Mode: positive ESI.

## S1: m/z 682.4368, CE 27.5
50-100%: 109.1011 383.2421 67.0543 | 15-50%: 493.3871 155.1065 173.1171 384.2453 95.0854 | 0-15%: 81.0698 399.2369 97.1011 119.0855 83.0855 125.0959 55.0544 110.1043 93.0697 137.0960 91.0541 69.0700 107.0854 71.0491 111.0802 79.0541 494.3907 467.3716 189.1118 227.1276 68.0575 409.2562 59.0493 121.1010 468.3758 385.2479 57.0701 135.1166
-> By mass alone: 173.1171 C9H17O3+, 155.1065 C9H15O2+, 137.0960 C9H13O+, 125.0959 C8H13O+, 119.0855 C9H11+, 111.0802 C7H11O+, 109.1011 C8H13+, 107.0854 C8H11+, 97.1011 C7H13+, 95.0854 C7H11+, 93.0697 C7H9+, 91.0541 C7H7+, 83.0855 C6H11+, 81.0698 C6H9+, 79.0541 C6H7+, 71.0491 C4H7O+, 69.0700 C5H9+, 67.0543 C5H7+, 55.0544 C4H7+.

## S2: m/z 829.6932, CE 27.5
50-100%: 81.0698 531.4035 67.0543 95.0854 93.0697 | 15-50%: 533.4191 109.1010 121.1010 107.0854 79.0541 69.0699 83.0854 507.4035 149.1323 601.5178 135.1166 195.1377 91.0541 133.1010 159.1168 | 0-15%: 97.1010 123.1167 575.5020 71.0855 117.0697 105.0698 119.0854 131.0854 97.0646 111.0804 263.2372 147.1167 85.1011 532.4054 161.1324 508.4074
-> By mass alone: 161.1324 C12H17+, 159.1168 C12H15+, 149.1323 C11H17+, 147.1167 C11H15+, 135.1166 C10H15+, 133.1010 C10H13+, 131.0854 C10H11+, 119.0854 C9H11+, 117.0697 C9H9+, 111.0804 C7H11O+, 109.1010 C8H13+, 107.0854 C8H11+, 105.0698 C8H9+, 97.1010 C7H13+, 97.0646 C6H9O+, 95.0854 C7H11+, 93.0697 C7H9+, 91.0541 C7H7+, 85.1011 C6H13+, 83.0854 C6H11+, 81.0698 C6H9+, 79.0541 C6H7+, 71.0855 C5H11+, 69.0699 C5H9+, 67.0543 C5H7+.

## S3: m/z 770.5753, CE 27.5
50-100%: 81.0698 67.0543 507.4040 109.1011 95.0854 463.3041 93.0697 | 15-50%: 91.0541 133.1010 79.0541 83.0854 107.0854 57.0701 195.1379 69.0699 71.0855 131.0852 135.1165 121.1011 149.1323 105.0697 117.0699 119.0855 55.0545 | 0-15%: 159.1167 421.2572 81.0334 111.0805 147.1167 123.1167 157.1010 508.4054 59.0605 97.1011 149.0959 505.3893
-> By mass alone: 159.1167 C12H15+, 157.1010 C12H13+, 149.1323 C11H17+, 149.0959 C10H13O+, 147.1167 C11H15+, 135.1165 C10H15+, 133.1010 C10H13+, 131.0852 C10H11+, 119.0855 C9H11+, 117.0699 C9H9+, 111.0805 C7H11O+, 109.1011 C8H13+, 107.0854 C8H11+, 105.0697 C8H9+, 97.1011 C7H13+, 95.0854 C7H11+, 93.0697 C7H9+, 91.0541 C7H7+, 83.0854 C6H11+, 81.0698 C6H9+, 81.0334 C5H5O+, 79.0541 C6H7+, 71.0855 C5H11+, 69.0699 C5H9+, 67.0543 C5H7+, 59.0605 C2H7N2+, 57.0701 C4H9+, 55.0545 C4H7+.

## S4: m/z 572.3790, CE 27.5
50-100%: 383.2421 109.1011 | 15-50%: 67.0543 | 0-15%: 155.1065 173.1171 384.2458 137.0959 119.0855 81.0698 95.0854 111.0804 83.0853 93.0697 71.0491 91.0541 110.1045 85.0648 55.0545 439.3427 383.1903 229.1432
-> Ion formula probably C30H54NO9+.
Annotated peaks: 383.2421 C21H35O6+ (loss of C9H19NO3) | 173.1171 C9H17O3+ | 155.1065 C9H15O2+ | 137.0959 C9H13O+ | 119.0855 C9H11+ | 109.1011 C8H13+ | 95.0854 C7H11+ | 81.0698 C6H9+ | 67.0543 C5H7+

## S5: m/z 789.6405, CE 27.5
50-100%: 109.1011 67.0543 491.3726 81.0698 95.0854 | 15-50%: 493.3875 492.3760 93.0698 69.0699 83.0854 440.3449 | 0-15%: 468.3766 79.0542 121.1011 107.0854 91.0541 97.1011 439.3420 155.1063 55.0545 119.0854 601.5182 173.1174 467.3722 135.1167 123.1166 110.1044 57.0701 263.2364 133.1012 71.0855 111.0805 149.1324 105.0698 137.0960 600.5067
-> Ion formula probably C48H86NO7+.

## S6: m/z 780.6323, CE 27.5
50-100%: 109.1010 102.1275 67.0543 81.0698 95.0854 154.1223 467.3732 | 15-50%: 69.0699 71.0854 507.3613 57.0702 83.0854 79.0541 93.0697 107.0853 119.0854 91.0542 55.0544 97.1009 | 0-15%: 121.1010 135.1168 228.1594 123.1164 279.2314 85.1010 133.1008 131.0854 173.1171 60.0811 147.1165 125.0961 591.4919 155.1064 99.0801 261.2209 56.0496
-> By mass alone: 173.1171 C9H17O3+, 155.1064 C9H15O2+, 154.1223 C9H16NO+, 147.1165 C11H15+, 135.1168 C10H15+, 133.1008 C10H13+, 131.0854 C10H11+, 125.0961 C8H13O+, 119.0854 C9H11+, 109.1010 C8H13+, 107.0853 C8H11+, 102.1275 C6H16N+, 99.0801 C6H11O+, 97.1009 C7H13+, 95.0854 C7H11+, 93.0697 C7H9+, 91.0542 C7H7+, 85.1010 C6H13+, 83.0854 C6H11+, 81.0698 C6H9+, 79.0541 C6H7+, 71.0854 C5H11+, 69.0699 C5H9+, 67.0543 C5H7+, 60.0811 C3H10N+, 57.0702 C4H9+, 56.0496 C3H6N+, 55.0544 C4H7+.

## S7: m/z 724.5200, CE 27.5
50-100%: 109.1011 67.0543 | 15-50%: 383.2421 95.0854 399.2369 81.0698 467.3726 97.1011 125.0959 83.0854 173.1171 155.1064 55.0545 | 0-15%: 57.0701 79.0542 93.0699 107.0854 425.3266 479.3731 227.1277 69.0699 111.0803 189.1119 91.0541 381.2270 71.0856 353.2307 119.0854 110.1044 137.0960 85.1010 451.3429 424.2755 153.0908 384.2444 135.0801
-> By mass alone: 173.1171 C9H17O3+, 155.1064 C9H15O2+, 153.0908 C9H13O2+, 137.0960 C9H13O+, 135.0801 C9H11O+, 125.0959 C8H13O+, 119.0854 C9H11+, 111.0803 C7H11O+, 109.1011 C8H13+, 107.0854 C8H11+, 97.1011 C7H13+, 95.0854 C7H11+, 93.0699 C7H9+, 91.0541 C7H7+, 85.1010 C6H13+, 83.0854 C6H11+, 81.0698 C6H9+, 79.0542 C6H7+, 71.0856 C5H11+, 69.0699 C5H9+, 67.0543 C5H7+, 57.0701 C4H9+, 55.0545 C4H7+.

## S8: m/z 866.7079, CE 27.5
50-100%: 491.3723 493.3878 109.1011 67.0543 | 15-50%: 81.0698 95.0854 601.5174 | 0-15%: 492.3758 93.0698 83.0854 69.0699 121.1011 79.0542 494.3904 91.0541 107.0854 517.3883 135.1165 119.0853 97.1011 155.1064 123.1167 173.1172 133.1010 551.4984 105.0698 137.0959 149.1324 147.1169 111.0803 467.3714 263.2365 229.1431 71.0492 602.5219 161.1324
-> By mass alone: 173.1172 C9H17O3+, 155.1064 C9H15O2+, 135.1165 C10H15+, 133.1010 C10H13+, 119.0853 C9H11+, 109.1011 C8H13+, 107.0854 C8H11+, 97.1011 C7H13+, 95.0854 C7H11+, 93.0698 C7H9+, 91.0541 C7H7+, 83.0854 C6H11+, 81.0698 C6H9+, 79.0542 C6H7+, 69.0699 C5H9+, 67.0543 C5H7+.
